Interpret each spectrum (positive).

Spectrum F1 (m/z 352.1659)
85.027	9
86.097	16	C5H12N+
103.054	7	C8H7+
120.081	100	C8H10N+
130.066	5	C9H8N+
132.103	6
135.046	6
136.073	6
144.080	4
144.101	8
145.102	5	C11H13+
146.061	15
147.094	5
157.131	12
166.084	5
188.070	43	C11H10NO2+ (C9H12N2O lost)
191.109	9
205.097	5	C11H13N2O2+ (C9H9NO lost)
271.057	10
272.066	6
293.136	8
350.232	5
[M+H]+ of C20H21N3O3; probably Trp-Phe, NC(Cc1c[nH]c2ccccc12)C(=O)NC(Cc1ccccc1)C(=O)O or a near isomer. Likely class: Carboxylic acids and derivatives. A better scan would help confirm this. Observed at 3.5 min.
Ranked candidates for C20H21N3O3 [M+H]+: 0.86 Trp-Phe, NC(Cc1c[nH]c2ccccc12)C(=O)NC(Cc1ccccc1)C(=O)O | 0.14 none of these

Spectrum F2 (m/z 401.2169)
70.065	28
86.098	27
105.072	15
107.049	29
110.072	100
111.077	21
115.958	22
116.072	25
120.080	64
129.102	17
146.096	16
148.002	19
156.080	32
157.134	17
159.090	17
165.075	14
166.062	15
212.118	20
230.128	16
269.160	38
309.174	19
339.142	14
Fragments with one fitting formula: 157.134 C8H17N2O+, 146.096 C10H12N+, 110.072 C5H8N3+, 107.049 C7H7O+, 70.065 C4H8N+. Commonly read as 110.072 (histidine immonium), 70.065 (proline immonium), though other structures fit. Observed at 3.3 min.

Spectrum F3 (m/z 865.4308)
173.092	31	C7H13N2O3+
189.087	24	C7H13N2O4+
215.139	100	C10H19N2O3+
235.109	21	C12H15N2O3+
300.119	42	C12H18N3O6+
302.170	86	C11H22N6O4+•
318.132	23	C13H16N7O3+
399.188	41
417.199	28
447.187	59
465.199	62
516.210	22
518.257	20
534.220	29
536.272	31
546.258	83
564.268	57
615.280	45
633.288	66
651.299	78
652.301	28
865.428	94	precursor
Tentative composition C39H61N8O14+. Observed at 3.4 min.

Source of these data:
Source: Acinonyx jubatus
Acquired on: maXis
Material: feces
Method: C18 UHPLC, maXis Q-TOF, positive mode
Treatment: beef-only diet
Extract: 50% methanol
Study: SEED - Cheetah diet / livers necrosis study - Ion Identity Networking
